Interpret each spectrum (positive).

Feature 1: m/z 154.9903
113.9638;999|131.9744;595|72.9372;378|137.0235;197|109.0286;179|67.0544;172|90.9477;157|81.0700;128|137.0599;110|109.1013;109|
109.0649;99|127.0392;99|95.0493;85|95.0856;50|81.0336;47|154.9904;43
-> Probably not a sample metabolite as such: iron adduct ion, FeC4H7N2O+. Elutes at 1.9 min.

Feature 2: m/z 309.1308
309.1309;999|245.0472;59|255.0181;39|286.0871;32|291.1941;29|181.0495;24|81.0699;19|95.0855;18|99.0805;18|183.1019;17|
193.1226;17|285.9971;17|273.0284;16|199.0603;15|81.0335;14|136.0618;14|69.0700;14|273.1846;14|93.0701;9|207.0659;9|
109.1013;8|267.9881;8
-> Likely formula C14H22O6 ([M+Na]+, ion C14H22NaO6+). A better scan would help confirm this. Elutes at 1.9 min.

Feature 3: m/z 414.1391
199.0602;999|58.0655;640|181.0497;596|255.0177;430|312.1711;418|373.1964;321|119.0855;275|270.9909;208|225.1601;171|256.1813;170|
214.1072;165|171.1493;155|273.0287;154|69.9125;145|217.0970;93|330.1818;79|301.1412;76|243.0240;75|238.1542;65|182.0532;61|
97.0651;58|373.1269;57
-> Assigned ions: 199.0602 C9H11O5+, 181.0497 C9H9O4+, 119.0855 C9H11+, 58.0655 C3H8N+. Best ion formula, uncertain: C18H24NO10+. Elutes at 1.9 min.

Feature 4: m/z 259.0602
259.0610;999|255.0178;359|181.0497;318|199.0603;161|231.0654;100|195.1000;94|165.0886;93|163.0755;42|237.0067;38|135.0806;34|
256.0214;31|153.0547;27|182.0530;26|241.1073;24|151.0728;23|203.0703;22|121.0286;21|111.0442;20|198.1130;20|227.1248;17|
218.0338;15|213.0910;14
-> Precursor loses CO to 231.0654. Composition C14H11O5+; not identified further. A better scan would help confirm this. Elutes at 2.0 min.

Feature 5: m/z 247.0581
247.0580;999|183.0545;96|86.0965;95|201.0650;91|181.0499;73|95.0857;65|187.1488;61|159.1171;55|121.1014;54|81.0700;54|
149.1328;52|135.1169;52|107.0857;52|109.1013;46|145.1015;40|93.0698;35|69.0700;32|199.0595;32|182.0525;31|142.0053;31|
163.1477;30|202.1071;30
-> Small ions: 95.0857 C7H11+, 86.0965 C5H12N+, 81.0700 C6H9+. No formula scored well. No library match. Elutes at 2.0 min.

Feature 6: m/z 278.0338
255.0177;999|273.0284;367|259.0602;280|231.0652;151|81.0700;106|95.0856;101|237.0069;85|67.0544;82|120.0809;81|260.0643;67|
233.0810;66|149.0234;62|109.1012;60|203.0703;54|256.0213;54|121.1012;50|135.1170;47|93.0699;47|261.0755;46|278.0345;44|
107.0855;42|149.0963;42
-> Small ions: 95.0856 C7H11+, 81.0700 C6H9+, 67.0544 C5H7+. No formula scored well. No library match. Elutes at 2.1 min.

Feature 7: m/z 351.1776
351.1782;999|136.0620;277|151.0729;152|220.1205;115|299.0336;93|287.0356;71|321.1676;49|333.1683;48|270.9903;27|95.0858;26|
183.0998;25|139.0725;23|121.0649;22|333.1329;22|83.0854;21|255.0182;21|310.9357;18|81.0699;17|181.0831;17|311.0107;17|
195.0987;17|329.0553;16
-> Precursor loses H2O to 333.1683, CH2O to 321.1676. Composition C17H28NaO6+; not identified further. Another ion of the same compound would help confirm this. Elutes at 2.1 min.

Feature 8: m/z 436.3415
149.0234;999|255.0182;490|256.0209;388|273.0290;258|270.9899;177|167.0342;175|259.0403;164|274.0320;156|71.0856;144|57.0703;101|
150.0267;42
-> Fragments: 167.0342 C8H7O4+, 149.0234 C8H5O3+, 71.0856 C5H11+. Tentatively Diisononyl phthalate, CC(C)CCCCCCOC(=O)c1ccccc1C(=O)OCCCCCCC(C)C or a related isomer (C26H42O4, [M+NH4]+). Some main peaks are unassigned, so the spectrum may be mixed. Elutes at 2.1 min.

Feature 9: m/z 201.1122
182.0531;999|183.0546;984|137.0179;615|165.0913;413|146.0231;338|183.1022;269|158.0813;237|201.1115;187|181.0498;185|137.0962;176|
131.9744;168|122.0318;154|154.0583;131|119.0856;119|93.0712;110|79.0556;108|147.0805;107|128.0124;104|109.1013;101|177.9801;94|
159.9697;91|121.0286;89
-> Precursor loses H2O to 183.1022, 2 H2O to 165.0913, 3 H2O to 147.0805, CH2O2 + H2O to 137.0962. Composition C10H17O4+; not identified further. A better scan would help confirm this. Some main peaks are unassigned, so the spectrum may be mixed. Elutes at 2.1 min.

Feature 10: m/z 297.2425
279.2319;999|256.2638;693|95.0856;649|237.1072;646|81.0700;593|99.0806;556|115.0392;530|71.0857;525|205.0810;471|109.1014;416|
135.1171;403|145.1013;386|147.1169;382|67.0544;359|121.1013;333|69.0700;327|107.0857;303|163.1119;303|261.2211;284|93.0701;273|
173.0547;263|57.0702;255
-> Precursor loses H2O to 279.2319, 2 H2O to 261.2211. Fragment formulas: 279.2319 C18H31O2+, 115.0392 C5H7O3+, 99.0806 C6H11O+, 95.0856 C7H11+, 81.0700 C6H9+, 71.0857 C5H11+. Likely the lipid FA 18:2;O (C18H32O3, [M+H]+). Elutes at 2.1 min.

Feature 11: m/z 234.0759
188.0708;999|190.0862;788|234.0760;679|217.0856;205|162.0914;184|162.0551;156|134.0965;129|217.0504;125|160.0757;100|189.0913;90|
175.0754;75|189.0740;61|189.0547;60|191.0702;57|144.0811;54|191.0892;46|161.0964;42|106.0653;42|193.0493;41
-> Precursor loses NH3 to 217.0504, CO2 to 190.0862, CH2O2 to 188.0708. Composition C12H12NO4+; not identified further. A better scan would help confirm this. Elutes at 2.1 min.

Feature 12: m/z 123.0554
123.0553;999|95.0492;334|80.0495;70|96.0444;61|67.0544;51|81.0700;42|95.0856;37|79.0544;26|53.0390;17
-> Precursor loses HCN to 96.0444, HNCO to 80.0495. Fragment formulas: 96.0444 C5H6NO+, 80.0495 C5H6N+, 67.0544 C5H7+, 53.0390 C4H5+. Composition C6H7N2O+; not identified further. Elutes at 2.1 min.

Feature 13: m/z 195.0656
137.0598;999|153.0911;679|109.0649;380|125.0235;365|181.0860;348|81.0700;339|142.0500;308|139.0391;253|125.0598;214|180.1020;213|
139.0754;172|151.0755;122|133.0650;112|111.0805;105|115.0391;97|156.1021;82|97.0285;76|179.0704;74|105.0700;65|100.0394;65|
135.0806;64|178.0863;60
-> Precursor loses CO2 to 151.0755, C3H2O3 to 109.0649. Likely formula C10H10O4 ([M+H]+, ion C10H11O4+). Elutes at 2.1 min.

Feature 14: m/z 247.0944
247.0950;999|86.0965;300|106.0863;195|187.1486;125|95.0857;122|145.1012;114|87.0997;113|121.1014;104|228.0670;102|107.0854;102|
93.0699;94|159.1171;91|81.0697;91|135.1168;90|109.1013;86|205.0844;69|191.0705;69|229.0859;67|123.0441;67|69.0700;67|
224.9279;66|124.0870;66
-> Precursor loses C2H2O to 205.0844. Small ions: 106.0863 C4H12NO2+, 95.0857 C7H11+, 86.0965 C5H12N+. No formula scored well. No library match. Elutes at 2.2 min.

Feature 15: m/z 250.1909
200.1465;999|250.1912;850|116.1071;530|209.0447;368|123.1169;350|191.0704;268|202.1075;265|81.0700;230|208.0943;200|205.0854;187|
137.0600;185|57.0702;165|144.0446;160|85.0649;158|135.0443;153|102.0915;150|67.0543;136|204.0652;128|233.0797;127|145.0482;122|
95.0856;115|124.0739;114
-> Small ions: 123.1169 C9H15+, 116.1071 C6H14NO+, 81.0700 C6H9+. No formula scored well. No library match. Elutes at 2.2 min.

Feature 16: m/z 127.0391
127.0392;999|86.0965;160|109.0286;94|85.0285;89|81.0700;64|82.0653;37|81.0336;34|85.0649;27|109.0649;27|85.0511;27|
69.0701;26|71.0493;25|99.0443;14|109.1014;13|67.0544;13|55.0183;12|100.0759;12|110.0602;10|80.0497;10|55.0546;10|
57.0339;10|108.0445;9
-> Precursor loses H2O to 109.0286, C2H2O to 85.0285, CH2O2 to 81.0336. Small ions: 109.0286 C6H5O2+, 85.0285 C4H5O2+, 81.0336 C5H5O+. No formula scored well. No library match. Elutes at 2.2 min.

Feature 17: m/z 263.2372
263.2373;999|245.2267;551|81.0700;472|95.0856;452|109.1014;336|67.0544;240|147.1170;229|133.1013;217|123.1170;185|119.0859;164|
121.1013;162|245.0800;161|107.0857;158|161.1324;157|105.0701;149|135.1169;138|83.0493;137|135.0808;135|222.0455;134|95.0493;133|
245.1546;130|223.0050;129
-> Precursor loses H2O to 245.2267. Small ions: 109.1014 C8H13+, 95.0856 C7H11+, 81.0700 C6H9+. No formula scored well. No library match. Elutes at 2.2 min.

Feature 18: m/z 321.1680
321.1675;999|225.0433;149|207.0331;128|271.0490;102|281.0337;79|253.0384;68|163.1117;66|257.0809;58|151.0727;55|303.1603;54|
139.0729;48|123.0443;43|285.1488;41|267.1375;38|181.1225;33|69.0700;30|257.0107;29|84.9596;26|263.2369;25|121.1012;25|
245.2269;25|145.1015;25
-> Precursor loses 3 H2O to 267.1375. Small ions: 163.1117 C11H15O+, 123.0443 C7H7O2+, 69.0700 C5H9+. No formula scored well. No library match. Elutes at 2.2 min.

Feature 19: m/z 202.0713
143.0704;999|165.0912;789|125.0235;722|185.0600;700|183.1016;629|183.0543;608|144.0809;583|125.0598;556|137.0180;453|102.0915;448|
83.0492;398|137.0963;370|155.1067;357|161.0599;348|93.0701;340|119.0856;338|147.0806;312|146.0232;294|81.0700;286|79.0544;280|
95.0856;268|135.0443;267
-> Best ion formula, uncertain: C8H12NO5+. A better scan would help confirm this. Elutes at 2.2 min.

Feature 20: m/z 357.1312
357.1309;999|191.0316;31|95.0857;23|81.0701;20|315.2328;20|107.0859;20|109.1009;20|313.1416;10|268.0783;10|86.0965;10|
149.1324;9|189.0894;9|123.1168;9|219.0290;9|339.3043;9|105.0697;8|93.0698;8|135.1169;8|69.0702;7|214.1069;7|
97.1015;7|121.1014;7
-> Precursor loses CO2 to 313.1416. Small ions: 107.0859 C8H11+, 95.0857 C7H11+, 81.0701 C6H9+. No formula scored well. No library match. Elutes at 2.3 min.

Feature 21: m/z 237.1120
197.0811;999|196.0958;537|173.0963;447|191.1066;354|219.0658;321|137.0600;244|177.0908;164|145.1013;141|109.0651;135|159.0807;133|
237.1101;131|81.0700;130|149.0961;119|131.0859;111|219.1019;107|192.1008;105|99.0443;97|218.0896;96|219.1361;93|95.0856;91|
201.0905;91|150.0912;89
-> Precursor loses H2O to 219.1019, CH2O2 to 191.1066, C2H4O2 to 177.0908, CH2O2 + H2O to 173.0963. Fragments: 197.0811 C10H13O4+, 191.1066 C12H15O2+, 177.0908 C11H13O2+, 173.0963 C12H13O+, 145.1013 C11H13+, 137.0600 C8H9O2+. Likely formula C13H16O4 ([M+H]+, ion C13H17O4+). Elutes at 2.3 min.

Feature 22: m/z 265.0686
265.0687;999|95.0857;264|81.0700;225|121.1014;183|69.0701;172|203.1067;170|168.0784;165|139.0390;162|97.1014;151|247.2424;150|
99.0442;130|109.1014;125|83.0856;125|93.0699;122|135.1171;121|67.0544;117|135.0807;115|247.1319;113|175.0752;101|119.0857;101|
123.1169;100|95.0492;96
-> Fragment formulas: 95.0857 C7H11+, 81.0700 C6H9+. Likely formula C11H14O6 ([M+Na]+, ion C11H14NaO6+). Elutes at 2.3 min.

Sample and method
Organism: Alternaria
Mass spectrometer: Q Exactive
Preparation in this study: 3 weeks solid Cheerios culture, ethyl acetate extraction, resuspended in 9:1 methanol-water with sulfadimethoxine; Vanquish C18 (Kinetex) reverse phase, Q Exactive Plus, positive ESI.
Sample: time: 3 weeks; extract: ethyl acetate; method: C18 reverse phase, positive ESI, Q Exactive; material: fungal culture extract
Study: Chemical and Genetic Fungal Diversity
